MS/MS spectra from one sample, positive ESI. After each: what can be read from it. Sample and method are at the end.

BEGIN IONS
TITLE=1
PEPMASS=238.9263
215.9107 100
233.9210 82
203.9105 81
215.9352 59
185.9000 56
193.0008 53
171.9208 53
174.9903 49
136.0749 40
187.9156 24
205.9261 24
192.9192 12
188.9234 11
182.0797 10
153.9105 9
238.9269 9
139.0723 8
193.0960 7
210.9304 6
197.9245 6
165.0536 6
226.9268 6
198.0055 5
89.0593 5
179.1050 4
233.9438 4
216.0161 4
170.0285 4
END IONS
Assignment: Likely inorganic or metal-containing ion. Elutes at 0.9 min.

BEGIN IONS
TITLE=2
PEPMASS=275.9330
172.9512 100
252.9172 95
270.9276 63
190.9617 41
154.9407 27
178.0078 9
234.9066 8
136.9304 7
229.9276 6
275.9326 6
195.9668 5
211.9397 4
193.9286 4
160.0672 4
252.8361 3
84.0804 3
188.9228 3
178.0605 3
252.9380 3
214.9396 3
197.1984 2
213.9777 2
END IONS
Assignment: Likely inorganic or metal-containing ion. Elutes at 0.8 min.

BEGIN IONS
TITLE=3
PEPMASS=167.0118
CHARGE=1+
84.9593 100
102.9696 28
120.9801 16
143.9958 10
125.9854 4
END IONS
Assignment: Likely inorganic or metal-containing ion. Elutes at 0.9 min.

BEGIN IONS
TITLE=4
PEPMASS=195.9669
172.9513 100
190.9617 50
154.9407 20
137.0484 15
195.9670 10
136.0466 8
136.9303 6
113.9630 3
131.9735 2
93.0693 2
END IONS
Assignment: Likely inorganic or metal-containing ion. Elutes at 0.9 min.

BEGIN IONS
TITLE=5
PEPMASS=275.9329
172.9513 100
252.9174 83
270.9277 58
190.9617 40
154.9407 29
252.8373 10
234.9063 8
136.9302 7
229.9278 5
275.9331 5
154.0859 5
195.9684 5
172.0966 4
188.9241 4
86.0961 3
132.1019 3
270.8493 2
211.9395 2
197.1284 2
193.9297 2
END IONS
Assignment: Likely inorganic or metal-containing ion. Elutes at 0.8 min.

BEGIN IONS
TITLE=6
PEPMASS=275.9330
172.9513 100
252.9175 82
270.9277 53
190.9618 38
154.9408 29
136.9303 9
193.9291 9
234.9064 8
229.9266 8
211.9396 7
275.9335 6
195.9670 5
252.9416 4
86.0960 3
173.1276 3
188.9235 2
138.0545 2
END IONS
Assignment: Likely inorganic or metal-containing ion. Elutes at 1.0 min.

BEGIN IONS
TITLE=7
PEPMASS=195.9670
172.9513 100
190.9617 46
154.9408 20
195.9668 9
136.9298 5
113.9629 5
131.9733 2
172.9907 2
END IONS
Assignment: Likely inorganic or metal-containing ion. Elutes at 0.8 min.

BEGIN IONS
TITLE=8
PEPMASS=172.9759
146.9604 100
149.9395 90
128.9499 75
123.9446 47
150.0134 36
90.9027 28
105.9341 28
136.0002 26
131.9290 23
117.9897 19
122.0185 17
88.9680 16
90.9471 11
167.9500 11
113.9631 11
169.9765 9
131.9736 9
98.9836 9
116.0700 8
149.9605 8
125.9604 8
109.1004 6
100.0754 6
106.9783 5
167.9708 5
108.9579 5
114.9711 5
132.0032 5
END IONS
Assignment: Likely inorganic or metal-containing ion. Elutes at 0.8 min.

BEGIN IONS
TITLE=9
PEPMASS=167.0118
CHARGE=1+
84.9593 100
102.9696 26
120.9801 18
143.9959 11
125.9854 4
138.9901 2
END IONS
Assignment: Likely inorganic or metal-containing ion. Elutes at 0.8 min.

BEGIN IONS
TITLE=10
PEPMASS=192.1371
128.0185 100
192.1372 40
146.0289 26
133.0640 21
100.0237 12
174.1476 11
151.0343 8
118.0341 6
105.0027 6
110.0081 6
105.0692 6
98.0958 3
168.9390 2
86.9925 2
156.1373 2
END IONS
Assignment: Composition C12H18NO+; not identified further. Much of the strong signal is not assigned to this ion. Elutes at 0.7 min.

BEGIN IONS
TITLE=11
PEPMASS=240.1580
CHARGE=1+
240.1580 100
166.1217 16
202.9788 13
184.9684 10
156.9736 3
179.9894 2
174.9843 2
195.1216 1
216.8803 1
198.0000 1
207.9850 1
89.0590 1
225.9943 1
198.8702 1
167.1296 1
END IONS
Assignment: Ion formula probably C13H22NO3+. Elutes at 0.8 min.

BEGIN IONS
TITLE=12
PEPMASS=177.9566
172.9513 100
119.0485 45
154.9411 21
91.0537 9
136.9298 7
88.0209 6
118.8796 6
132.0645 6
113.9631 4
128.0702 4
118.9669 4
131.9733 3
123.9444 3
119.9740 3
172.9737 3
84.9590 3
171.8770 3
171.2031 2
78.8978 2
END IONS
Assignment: Not annotated. Elutes at 0.8 min.

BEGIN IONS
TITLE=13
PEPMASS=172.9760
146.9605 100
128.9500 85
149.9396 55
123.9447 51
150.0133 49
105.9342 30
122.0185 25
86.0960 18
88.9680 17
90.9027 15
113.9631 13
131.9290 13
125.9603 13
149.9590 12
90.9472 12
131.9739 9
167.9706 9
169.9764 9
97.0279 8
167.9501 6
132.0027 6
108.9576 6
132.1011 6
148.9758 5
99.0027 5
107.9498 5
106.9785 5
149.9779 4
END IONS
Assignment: Likely inorganic or metal-containing ion. Elutes at 0.9 min.

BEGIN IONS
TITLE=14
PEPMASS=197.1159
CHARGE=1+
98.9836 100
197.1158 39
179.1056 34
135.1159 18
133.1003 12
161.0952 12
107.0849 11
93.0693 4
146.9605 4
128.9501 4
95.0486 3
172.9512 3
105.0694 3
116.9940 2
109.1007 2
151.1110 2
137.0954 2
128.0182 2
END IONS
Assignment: Composition C11H17O3+; not identified further. Elutes at 0.8 min.

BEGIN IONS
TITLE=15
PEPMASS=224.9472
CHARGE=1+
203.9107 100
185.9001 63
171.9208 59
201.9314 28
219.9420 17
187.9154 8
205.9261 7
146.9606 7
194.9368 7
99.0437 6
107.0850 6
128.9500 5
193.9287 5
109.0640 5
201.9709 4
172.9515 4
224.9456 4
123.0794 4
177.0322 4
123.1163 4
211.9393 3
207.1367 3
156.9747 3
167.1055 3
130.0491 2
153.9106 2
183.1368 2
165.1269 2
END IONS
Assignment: Likely inorganic or metal-containing ion. Elutes at 0.9 min.

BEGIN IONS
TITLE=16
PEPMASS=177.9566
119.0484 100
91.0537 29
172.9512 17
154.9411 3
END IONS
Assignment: Likely inorganic or metal-containing ion. A better scan would help confirm this. Elutes at 0.9 min.

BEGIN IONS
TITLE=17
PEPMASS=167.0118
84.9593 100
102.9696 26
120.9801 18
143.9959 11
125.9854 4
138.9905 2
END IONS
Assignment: Likely inorganic or metal-containing ion. Elutes at 0.7 min.

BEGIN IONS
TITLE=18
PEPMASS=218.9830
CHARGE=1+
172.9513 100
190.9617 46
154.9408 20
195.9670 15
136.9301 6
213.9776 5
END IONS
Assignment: Likely inorganic or metal-containing ion. Elutes at 0.9 min.

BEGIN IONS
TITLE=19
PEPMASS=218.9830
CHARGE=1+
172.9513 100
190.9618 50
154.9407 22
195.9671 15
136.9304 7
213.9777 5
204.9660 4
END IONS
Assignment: Likely inorganic or metal-containing ion. Elutes at 0.8 min.

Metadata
Source given for the study: environmental samples
MS platform: Q Exactive
Run details: setting: BEAST 2018 mesocosm experiment; material: sea spray aerosol; bloom: 3
Dataset: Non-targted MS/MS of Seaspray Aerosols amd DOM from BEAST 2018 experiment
Tags: DOM, Seaspray, Aerosol
Repository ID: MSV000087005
